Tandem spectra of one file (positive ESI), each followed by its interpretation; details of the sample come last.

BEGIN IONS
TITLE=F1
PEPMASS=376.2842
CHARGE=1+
62.0604 59 C2H8NO+
67.0545 95 C5H7+
79.0544 63 C6H7+
81.0700 114 C6H9+
90.0549 999 C3H8NO2+
91.0539 74 C7H7+
93.0698 103 C7H9+
95.0855 115 C7H11+
105.0698 95 C8H9+
107.0855 89 C8H11+
119.0854 111 C9H11+
121.1012 103 C9H13+
131.0855 75 C10H11+
133.1011 117 C10H13+
135.1168 80 C10H15+
147.1167 65 C11H15+
149.1325 56 C11H17+
161.1323 78 C12H17+
175.1479 73 C13H19+
189.1639 56 C14H21+
287.2365 200 C20H31O+
376.2869 210 precursor
END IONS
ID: A weak lead: FA 20:4 amide of alanine, C23H37NO3, [M+H]+. RT = 4.9 min

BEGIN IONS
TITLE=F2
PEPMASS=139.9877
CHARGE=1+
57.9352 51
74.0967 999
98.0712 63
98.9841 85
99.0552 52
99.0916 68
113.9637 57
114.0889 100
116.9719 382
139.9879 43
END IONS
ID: Likely inorganic or metal-containing ion. This scan alone may not settle the call. RT = 5.4 min

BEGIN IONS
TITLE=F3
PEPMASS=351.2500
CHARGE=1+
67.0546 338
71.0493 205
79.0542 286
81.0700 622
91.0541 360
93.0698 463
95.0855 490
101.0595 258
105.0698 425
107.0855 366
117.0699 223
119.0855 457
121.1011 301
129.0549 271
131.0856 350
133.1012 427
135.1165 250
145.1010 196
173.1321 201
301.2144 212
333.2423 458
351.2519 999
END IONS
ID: By mass alone: 145.1010 C11H13+, 135.1165 C10H15+, 133.1012 C10H13+, 131.0856 C10H11+, 129.0549 C6H9O3+, 121.1011 C9H13+, 119.0855 C9H11+, 117.0699 C9H9+, 107.0855 C8H11+, 105.0698 C8H9+, 101.0595 C5H9O2+, 95.0855 C7H11+, 93.0698 C7H9+, 91.0541 C7H7+, 81.0700 C6H9+, 79.0542 C6H7+, 71.0493 C4H7O+, 67.0546 C5H7+. Candidate ion formulas, none certain: C19H36NaO4+ (94% of fragment height). RT = 4.5 min

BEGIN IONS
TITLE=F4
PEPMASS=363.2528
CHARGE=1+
67.0546 738 C5H7+
69.0702 631 C5H9+
74.0239 551
79.0544 587 C6H7+
81.0700 974 C6H9+
83.0856 587 C6H11+
91.0542 555 C7H7+
93.0699 828 C7H9+
95.0855 810 C7H11+
105.0698 813 C8H9+
117.0698 694 C9H9+
119.0855 681 C9H11+
129.0697 573 C10H9+
131.0855 905 C10H11+
133.1011 533 C10H13+
145.1012 640 C11H13+
166.0532 999
281.1896 507 C20H25O+
298.2366 920
299.1994 521 C20H27O2+
327.2314 588 C22H31O2+
345.2419 507 C22H33O3+
END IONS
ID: Composition C22H35O4+; not identified further. RT = 3.9 min

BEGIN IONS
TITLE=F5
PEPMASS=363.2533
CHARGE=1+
67.0545 262 C5H7+
69.0702 214 C5H9+
79.0544 212 C6H7+
81.0700 318 C6H9+
91.0542 221 C7H7+
93.0699 272 C7H9+
95.0855 262 C7H11+
105.0699 259 C8H9+
107.0855 159 C8H11+
111.0441 201 C6H7O2+
117.0698 188 C9H9+
119.0855 233 C9H11+
121.1011 157 C9H13+
126.0219 999
131.0855 254 C10H11+
133.1010 183 C10H13+
145.1011 257 C11H13+
187.1116 159 C13H15O+
201.1273 155 C14H17O+
299.2000 149 C20H27O2+
345.2420 203 C22H33O3+
363.2504 158 precursor
END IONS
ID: Composition C22H35O4+; not identified further. RT = 4.1 min

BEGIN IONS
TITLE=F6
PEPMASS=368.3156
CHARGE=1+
55.0547 81 C4H7+
58.0656 203 C3H8N+
59.0608 103
69.0702 122 C5H9+
72.0810 999 C4H10N+
81.0700 121 C6H9+
83.0857 86 C6H11+
86.0601 359 C4H8NO+
86.0965 966 C5H12N+
93.0698 53 C7H9+
95.0854 155 C7H11+
101.0596 149 C5H9O2+
104.0704 320 C4H10NO2+
105.0696 83 C8H9+
107.0856 54 C8H11+
118.0863 948 C5H12NO2+
121.1013 126 C9H13+
132.1018 660 C6H14NO2+
135.1166 81 C10H15+
149.1325 52 C11H17+
322.3101 92 C21H40NO+
368.3154 122 precursor
END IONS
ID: A weak lead: FA 16:1 amide of leucine, C22H41NO3, [M+H]+. RT = 5.4 min

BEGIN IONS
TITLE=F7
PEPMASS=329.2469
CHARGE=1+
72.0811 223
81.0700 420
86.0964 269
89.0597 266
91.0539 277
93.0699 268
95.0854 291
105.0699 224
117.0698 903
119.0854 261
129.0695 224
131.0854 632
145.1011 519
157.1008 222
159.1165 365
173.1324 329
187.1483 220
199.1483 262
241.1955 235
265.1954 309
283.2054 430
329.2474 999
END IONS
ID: Neutral losses: C2H6O to 283.2054. By mass alone: 173.1324 C13H17+, 159.1165 C12H15+, 157.1008 C12H13+, 145.1011 C11H13+, 131.0854 C10H11+, 129.0695 C10H9+, 119.0854 C9H11+, 117.0698 C9H9+, 105.0699 C8H9+, 95.0854 C7H11+, 93.0699 C7H9+, 91.0539 C7H7+, 89.0597 C4H9O2+, 86.0964 C5H12N+, 81.0700 C6H9+, 72.0811 C4H10N+. RT = 5.0 min

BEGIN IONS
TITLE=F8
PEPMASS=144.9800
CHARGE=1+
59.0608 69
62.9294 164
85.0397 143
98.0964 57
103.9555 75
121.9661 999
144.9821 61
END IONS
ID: Likely inorganic or metal-containing ion. This scan alone may not settle the call. RT = 5.5 min

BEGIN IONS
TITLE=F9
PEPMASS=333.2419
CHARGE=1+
62.0604 999
67.0545 401 C5H7+
71.0858 336 C5H11+
79.0543 280 C6H7+
81.0700 471 C6H9+
91.0542 454 C7H7+
93.0699 430 C7H9+
95.0854 351 C7H11+
99.0804 243 C6H11O+
105.0698 370 C8H9+
107.0854 240 C8H11+
117.0697 258 C9H9+
119.0854 336 C9H11+
121.1011 268 C9H13+
131.0855 406 C10H11+
133.1011 332 C10H13+
143.0854 263 C11H11+
145.1011 334 C11H13+
169.1012 251 C13H13+
283.2047 242 C20H27O+
301.2155 415 C20H29O2+
333.2403 268 precursor
END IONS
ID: Composition C21H33O3+; not identified further. RT = 4.6 min

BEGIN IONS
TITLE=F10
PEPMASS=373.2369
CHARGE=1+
67.0546 126 C5H7+
69.0702 67 C5H9+
70.0654 72
72.0810 999
79.0544 136 C6H7+
81.0700 150 C6H9+
85.0285 249 C4H5O2+
89.1073 65
91.0542 122 C7H7+
93.0699 166 C7H9+
95.0855 152 C7H11+
105.0699 144 C8H9+
107.0854 97 C8H11+
117.0699 104 C9H9+
119.0855 125 C9H11+
121.1012 74 C9H13+
129.0697 66 C10H9+
131.0855 132 C10H11+
133.1011 103 C10H13+
143.0855 66 C11H11+
145.1011 97 C11H13+
356.2950 400
END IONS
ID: C23H33O4+; most likely C23H32O4 as [M+H]+. No structure assigned. RT = 3.9 min.
Structure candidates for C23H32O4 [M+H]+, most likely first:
- Prorenoate, CC12CCC(=O)C=C1C1CC1C1C2CCC2(C)C1CCC2(O)CCC(=O)O 0.30
- something else 0.70

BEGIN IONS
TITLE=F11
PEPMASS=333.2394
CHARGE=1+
57.0706 26 C4H9+
58.0657 83
67.0547 37 C5H7+
69.0705 24 C5H9+
71.0860 37 C5H11+
80.9480 194
81.0703 105 C6H9+
90.9767 28
91.0543 243 C7H7+
92.0576 24
93.0701 49 C7H9+
95.0859 37 C7H11+
105.0701 40 C8H9+
109.1009 28 C8H13+
117.0705 24 C9H9+
121.1012 44 C9H13+
149.0602 32
240.2701 84
313.8033 31
333.2403 999 precursor
END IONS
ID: Ion formula probably C19H34NaO3+. RT = 5.4 min

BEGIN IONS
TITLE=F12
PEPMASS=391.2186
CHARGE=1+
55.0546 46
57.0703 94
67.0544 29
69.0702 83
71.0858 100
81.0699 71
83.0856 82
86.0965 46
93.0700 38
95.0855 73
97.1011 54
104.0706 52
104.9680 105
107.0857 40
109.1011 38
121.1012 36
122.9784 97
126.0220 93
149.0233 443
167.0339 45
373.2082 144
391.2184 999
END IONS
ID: Neutral losses: H2O to 373.2082. By mass alone: 121.1012 C9H13+, 109.1011 C8H13+, 107.0857 C8H11+, 104.0706 C4H10NO2+, 97.1011 C7H13+, 95.0855 C7H11+, 93.0700 C7H9+, 86.0965 C5H12N+, 83.0856 C6H11+, 81.0699 C6H9+, 71.0858 C5H11+, 69.0702 C5H9+, 67.0544 C5H7+, 57.0703 C4H9+, 55.0546 C4H7+. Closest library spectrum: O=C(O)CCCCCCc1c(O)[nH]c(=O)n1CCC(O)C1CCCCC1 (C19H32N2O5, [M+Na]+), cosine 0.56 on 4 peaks; too weak to name it. RT = 5.1 min

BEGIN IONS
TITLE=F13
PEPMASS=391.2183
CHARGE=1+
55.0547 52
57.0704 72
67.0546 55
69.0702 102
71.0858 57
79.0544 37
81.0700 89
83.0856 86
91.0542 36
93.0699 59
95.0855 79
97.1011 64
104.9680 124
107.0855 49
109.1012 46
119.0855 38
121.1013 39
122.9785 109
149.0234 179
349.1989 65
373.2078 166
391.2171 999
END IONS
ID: Neutral losses: H2O to 373.2078. By mass alone: 121.1013 C9H13+, 119.0855 C9H11+, 109.1012 C8H13+, 107.0855 C8H11+, 97.1011 C7H13+, 95.0855 C7H11+, 93.0699 C7H9+, 91.0542 C7H7+, 83.0856 C6H11+, 81.0700 C6H9+, 79.0544 C6H7+, 71.0858 C5H11+, 69.0702 C5H9+, 67.0546 C5H7+, 57.0704 C4H9+, 55.0547 C4H7+. RT = 4.0 min

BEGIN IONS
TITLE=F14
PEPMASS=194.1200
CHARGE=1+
58.0656 181 C3H8N+
89.0597 146
107.0492 32 C7H7O+
133.0859 41
135.0440 521 C8H7O2+
194.1173 999 precursor
END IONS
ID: C11H16NO2+; most likely C11H15NO2 as [M+H]+. No structure assigned. RT = 5.2 min.
Structure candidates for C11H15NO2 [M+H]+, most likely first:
- Butyl 4-aminobenzoate, CCCCOC(=O)c1ccc(N)cc1 0.20
- pentyl pyridine-4-carboxylate, CCCCCOC(=O)c1ccncc1 0.04
- something else 0.76

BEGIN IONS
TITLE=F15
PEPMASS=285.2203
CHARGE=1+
62.0604 291
81.0700 97 C6H9+
105.0699 120 C8H9+
117.0697 118 C9H9+
129.0698 100 C10H9+
131.0855 214 C10H11+
145.1013 193 C11H13+
157.1014 116 C12H13+
159.1169 167 C12H15+
169.1010 100 C13H13+
171.1166 126 C13H15+
173.1325 163 C13H17+
183.1169 117 C14H15+
185.1326 126 C14H17+
187.1477 127 C14H19+
197.1321 110 C15H17+
199.1482 97 C15H19+
201.1637 365 C15H21+
211.1477 120 C16H19+
225.1640 100 C17H21+
267.2101 398 C20H27+
285.2205 999 precursor
END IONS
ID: A weak lead: FA 20:5, C20H30O2, [M+H-H2O]+. RT = 4.4 min

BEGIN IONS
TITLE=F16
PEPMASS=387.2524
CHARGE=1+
67.0545 409 C5H7+
72.0810 313
79.0544 364 C6H7+
81.0700 556 C6H9+
85.0285 291 C4H5O2+
91.0542 411 C7H7+
93.0699 514 C7H9+
95.0855 467 C7H11+
105.0699 528 C8H9+
107.0855 299 C8H11+
117.0698 438 C9H9+
119.0856 380 C9H11+
121.1012 269 C9H13+
126.0219 999
129.0698 277 C10H9+
131.0855 500 C10H11+
133.1011 300 C10H13+
143.0856 270 C11H11+
145.1012 328 C11H13+
157.1012 235 C12H13+
159.1168 238 C12H15+
323.1998 251 C22H27O2+
END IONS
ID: Composition C24H35O4+; not identified further. RT = 4.1 min

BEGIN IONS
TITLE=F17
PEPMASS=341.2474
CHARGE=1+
67.0545 264 C5H7+
81.0700 366 C6H9+
90.0549 939
91.0540 391 C7H7+
93.0698 415 C7H9+
95.0854 302 C7H11+
105.0699 295 C8H9+
107.0855 263 C8H11+
117.0698 498 C9H9+
119.0855 412 C9H11+
129.0698 321 C10H9+
131.0855 458 C10H11+
133.1010 322 C10H13+
143.0855 336 C11H11+
145.1011 347 C11H13+
147.1167 259 C11H15+
159.1168 329 C12H15+
171.1168 319 C13H15+
173.1324 259 C13H17+
185.1324 259 C14H17+
309.2202 327 C22H29O+
341.2474 999 precursor
END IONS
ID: Composition C23H33O2+; not identified further. RT = 5.0 min

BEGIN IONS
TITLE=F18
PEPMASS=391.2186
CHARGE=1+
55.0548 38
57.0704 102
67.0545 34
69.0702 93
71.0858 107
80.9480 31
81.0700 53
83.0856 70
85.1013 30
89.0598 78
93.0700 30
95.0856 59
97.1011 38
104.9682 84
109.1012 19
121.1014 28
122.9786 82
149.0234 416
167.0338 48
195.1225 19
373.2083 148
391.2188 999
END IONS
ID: Neutral losses: H2O to 373.2083. By mass alone: 121.1014 C9H13+, 97.1011 C7H13+, 95.0856 C7H11+, 93.0700 C7H9+, 89.0598 C4H9O2+, 85.1013 C6H13+, 83.0856 C6H11+, 81.0700 C6H9+, 71.0858 C5H11+, 69.0702 C5H9+, 67.0545 C5H7+, 57.0704 C4H9+, 55.0548 C4H7+. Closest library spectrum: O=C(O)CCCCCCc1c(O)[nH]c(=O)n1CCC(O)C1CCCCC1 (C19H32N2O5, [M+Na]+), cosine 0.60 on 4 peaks; too weak to name it. RT = 5.5 min

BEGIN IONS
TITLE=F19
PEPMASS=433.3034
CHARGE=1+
56.0500 50 C3H6N+
59.0608 101 C2H7N2+
74.0239 59 C2H4NO2+
81.0700 19 C6H9+
89.0597 22
95.0855 26 C7H11+
102.0550 27 C4H8NO2+
105.0698 25 C8H9+
123.0528 30 C4H8N2NaO+
126.0218 59
148.0601 27 C5H10NO4+
151.0478 111 C5H8N2NaO2+
152.0319 100 C5H7NNaO3+
166.0532 26
167.0564 21
168.0480 65
169.0585 115 C5H10N2NaO3+
366.3000 48 C22H40NO3+
367.3051 29
368.3067 40
416.2775 39 C23H39NNaO4+
433.3039 999 precursor
END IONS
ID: Likely the lipid FA 18:1 amide of glutamine (C23H42N2O4, [M+Na]+). RT = 4.7 min

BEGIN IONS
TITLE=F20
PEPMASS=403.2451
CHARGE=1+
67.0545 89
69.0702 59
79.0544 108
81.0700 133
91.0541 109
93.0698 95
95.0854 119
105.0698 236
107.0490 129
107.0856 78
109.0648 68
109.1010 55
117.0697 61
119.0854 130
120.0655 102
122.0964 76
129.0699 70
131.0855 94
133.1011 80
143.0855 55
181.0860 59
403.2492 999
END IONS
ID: By mass alone: 143.0855 C11H11+, 133.1011 C10H13+, 131.0855 C10H11+, 129.0699 C10H9+, 122.0964 C8H12N+, 120.0655 C4H10NO3+, 119.0854 C9H11+, 117.0697 C9H9+, 109.1010 C8H13+, 109.0648 C7H9O+, 107.0856 C8H11+, 107.0490 C7H7O+, 105.0698 C8H9+, 95.0854 C7H11+, 93.0698 C7H9+, 91.0541 C7H7+, 81.0700 C6H9+, 79.0544 C6H7+, 69.0702 C5H9+, 67.0545 C5H7+. RT = 3.8 min

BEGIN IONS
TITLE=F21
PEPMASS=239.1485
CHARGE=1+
73.0287 274 C3H5O2+
80.9479 60
89.0597 999 C4H9O2+
133.0860 344 C6H13O3+
195.1231 127 C8H19O5+
239.1503 86 precursor
END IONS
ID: [M+H]+ of C10H22O6, probably pentaethylene glycol, OCCOCCOCCOCCOCCO. RT = 5.5 min.
Structure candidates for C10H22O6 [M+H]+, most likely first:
- pentaethylene glycol, OCCOCCOCCOCCOCCO 0.88
- something else 0.12

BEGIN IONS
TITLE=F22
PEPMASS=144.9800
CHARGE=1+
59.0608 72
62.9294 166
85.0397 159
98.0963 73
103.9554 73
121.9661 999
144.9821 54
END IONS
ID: Likely inorganic or metal-containing ion. This scan alone may not settle the call. RT = 5.3 min

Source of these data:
Source given for the study: environmental samples
Instrument: Q Exactive
Preparation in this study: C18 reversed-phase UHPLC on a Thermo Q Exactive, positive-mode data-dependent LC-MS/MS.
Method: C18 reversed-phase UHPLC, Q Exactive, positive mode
Title: EMP 500 Metabolomics
Tags: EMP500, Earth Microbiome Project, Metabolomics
